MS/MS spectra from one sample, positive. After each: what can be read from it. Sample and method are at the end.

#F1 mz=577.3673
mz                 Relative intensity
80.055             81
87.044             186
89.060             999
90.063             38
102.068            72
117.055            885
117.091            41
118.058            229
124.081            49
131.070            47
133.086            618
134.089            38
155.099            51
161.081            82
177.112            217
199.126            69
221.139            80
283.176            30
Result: Fragments with one fitting formula: 161.081 C7H13O4+, 133.086 C6H13O3+, 117.055 C5H9O3+, 89.060 C4H9O2+, 87.044 C4H7O2+. Possible markers: 133.086 (polyethylene glycol unit), 89.060 (polyethylene glycol unit). It comes off at 5.8 min.

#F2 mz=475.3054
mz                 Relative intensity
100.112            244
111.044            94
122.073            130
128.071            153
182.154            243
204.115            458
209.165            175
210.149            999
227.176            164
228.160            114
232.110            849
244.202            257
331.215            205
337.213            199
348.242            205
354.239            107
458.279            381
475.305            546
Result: Neutral losses: NH3 to 458.279. Fragments with one fitting formula: 128.071 C6H10NO2+, 111.044 C6H7O2+, 100.112 C6H14N+. Formula candidates: C27H40N4NaO2+ (score 0.18, explains 100%). It comes off at 5.9 min.

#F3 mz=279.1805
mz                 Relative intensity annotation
87.044             999                C4H7O2+ loss of C9H20O4
117.091            193                C6H13O2+ loss of C7H14O4
119.086            51                 C9H11+ loss of C4H16O6
131.107            63                 C7H15O2+ loss of C6H12O4
137.060            51                 C8H9O2+ loss of C5H18O4
145.086            259                C7H13O3+ loss of C6H14O3
145.101            58                 C11H13+ loss of C2H14O6
159.081            53
159.117            66                 C12H15+ loss of CH12O6
161.096            51                 C11H13O+ loss of C2H14O5
173.096            60
175.112            55                 C12H15O+ loss of CH12O5
201.127            57
219.138            71
233.118            62
243.138            58
261.112            62
261.150            101
Result: Likely formula C13H26O6 ([M+H]+, ion C13H27O6+). It comes off at 5.9 min.

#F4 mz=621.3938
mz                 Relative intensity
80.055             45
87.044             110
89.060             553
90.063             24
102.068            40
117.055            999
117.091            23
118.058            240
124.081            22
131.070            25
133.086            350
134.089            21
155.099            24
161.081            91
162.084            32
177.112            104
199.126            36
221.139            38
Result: Fragments with one fitting formula: 161.081 C7H13O4+, 133.086 C6H13O3+, 117.055 C5H9O3+, 89.060 C4H9O2+, 87.044 C4H7O2+. Possible markers: 133.086 (polyethylene glycol unit), 89.060 (polyethylene glycol unit). It comes off at 5.9 min.

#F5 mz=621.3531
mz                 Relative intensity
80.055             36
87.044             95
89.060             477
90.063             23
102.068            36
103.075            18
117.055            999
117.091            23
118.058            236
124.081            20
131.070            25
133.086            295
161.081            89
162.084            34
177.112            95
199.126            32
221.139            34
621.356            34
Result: Ion formula probably C26H54NO15+. What was isolated is the M+1 isotope of that ion. It comes off at 5.9 min.

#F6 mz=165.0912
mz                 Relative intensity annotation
79.054             20
91.054             48                 C7H7+ loss of C3H6O2
92.057             28
93.070             98                 C7H9+ loss of C3H4O2
94.073             131
95.049             23
95.086             109                C7H11+ loss of C3H2O2
105.070            160                C8H9+ loss of C2H4O2
109.065            25
110.068            28
119.049            300                C8H7O+ loss of C2H6O
119.086            82                 C9H11+ loss of CH2O2
120.053            999
121.065            45                 C8H9O+ loss of C2H4O
123.080            549                C8H11O+ loss of C2H2O
129.070            27
147.080            146                C10H11O+ loss of H2O
165.092            289                C10H13O2+ (precursor)
Result: Composition C10H13O2+; not identified further. May be an in-source fragment. It comes off at 6.0 min.

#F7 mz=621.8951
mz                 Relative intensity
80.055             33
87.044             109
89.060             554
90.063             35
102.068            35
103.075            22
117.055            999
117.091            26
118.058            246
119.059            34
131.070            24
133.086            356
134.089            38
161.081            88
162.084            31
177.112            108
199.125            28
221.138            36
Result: Fragments with one fitting formula: 161.081 C7H13O4+, 133.086 C6H13O3+, 117.055 C5H9O3+, 89.060 C4H9O2+, 87.044 C4H7O2+. Possible markers: 133.086 (polyethylene glycol unit), 89.060 (polyethylene glycol unit). It comes off at 6.0 min.

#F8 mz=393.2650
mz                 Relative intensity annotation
81.070             133                C6H9+
87.044             158                C4H7O2+
89.060             999
99.081             144                C6H11O+
109.065            91                 C7H9O+
119.086            84                 C9H11+
133.086            710
143.107            89                 C8H15O2+
177.112            140
241.123            80
255.139            84
283.172            89
311.165            80
329.139            94
329.176            108
357.171            102
375.145            119
375.182            130
Result: Ion formula probably C23H37O5+. It comes off at 6.0 min.

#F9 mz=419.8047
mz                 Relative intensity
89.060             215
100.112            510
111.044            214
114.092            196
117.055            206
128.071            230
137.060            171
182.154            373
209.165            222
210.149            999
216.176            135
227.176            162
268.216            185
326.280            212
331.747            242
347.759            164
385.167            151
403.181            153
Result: Fragments with one fitting formula: 137.060 C8H9O2+, 128.071 C6H10NO2+, 117.055 C5H9O3+, 114.092 C6H12NO+, 111.044 C6H7O2+, 100.112 C6H14N+, 89.060 C4H9O2+. Possible markers: 89.060 (polyethylene glycol unit). It comes off at 6.0 min.

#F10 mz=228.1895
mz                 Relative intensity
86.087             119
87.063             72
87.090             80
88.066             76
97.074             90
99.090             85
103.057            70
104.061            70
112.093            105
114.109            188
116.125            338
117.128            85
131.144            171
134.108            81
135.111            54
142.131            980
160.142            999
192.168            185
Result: Neutral losses: 2 H2O to 192.168. It comes off at 6.0 min.

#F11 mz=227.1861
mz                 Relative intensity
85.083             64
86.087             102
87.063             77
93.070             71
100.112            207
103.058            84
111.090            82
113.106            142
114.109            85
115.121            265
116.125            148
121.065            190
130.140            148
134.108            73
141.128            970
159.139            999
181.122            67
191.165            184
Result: Neutral losses: 2 H2O to 191.165. Fragments with one fitting formula: 100.112 C6H14N+. It comes off at 6.0 min.

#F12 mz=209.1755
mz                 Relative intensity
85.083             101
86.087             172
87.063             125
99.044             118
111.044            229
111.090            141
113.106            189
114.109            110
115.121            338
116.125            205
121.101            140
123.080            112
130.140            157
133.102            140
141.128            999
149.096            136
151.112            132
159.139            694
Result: Fragments with one fitting formula: 151.112 C10H15O+. It comes off at 6.0 min.

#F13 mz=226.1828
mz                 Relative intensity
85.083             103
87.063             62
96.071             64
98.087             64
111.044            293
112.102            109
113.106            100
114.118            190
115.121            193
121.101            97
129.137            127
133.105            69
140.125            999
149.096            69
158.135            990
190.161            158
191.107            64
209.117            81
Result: Neutral losses: 2 H2O to 190.161. It comes off at 6.0 min.

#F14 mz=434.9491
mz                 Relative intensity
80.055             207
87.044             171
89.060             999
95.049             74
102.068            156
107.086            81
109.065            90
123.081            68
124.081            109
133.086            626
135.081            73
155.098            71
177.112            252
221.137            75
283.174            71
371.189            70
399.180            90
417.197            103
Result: Fragments with one fitting formula: 135.081 C9H11O+, 133.086 C6H13O3+, 123.081 C8H11O+, 109.065 C7H9O+, 107.086 C8H11+, 95.049 C6H7O+, 89.060 C4H9O2+, 87.044 C4H7O2+. Possible markers: 133.086 (polyethylene glycol unit), 89.060 (polyethylene glycol unit). It comes off at 6.0 min.

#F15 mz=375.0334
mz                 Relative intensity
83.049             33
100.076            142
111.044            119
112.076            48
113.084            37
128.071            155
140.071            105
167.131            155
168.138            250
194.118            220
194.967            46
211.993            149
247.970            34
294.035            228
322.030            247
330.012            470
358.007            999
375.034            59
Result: Neutral losses: NH3 to 358.007, CH3NO to 330.012. Fragments with one fitting formula: 168.138 C10H18NO+, 140.071 C7H10NO2+, 128.071 C6H10NO2+, 111.044 C6H7O2+, 100.076 C5H10NO+. Formula candidates: C11H12N4O9P+ (score 0.49, explains 76%); C15H17Cl2N2O3S+ (score 0.48, explains 93%). It comes off at 6.1 min.

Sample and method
Source given for the study: environmental samples
Instrument: Q Exactive
Study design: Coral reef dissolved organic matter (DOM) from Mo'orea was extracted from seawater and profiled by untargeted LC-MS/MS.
Method: Q Exactive LC-MS/MS, PPL extract
Setting: coral reef, Mo'orea
Material: seawater DOM (PPL extract)
Study: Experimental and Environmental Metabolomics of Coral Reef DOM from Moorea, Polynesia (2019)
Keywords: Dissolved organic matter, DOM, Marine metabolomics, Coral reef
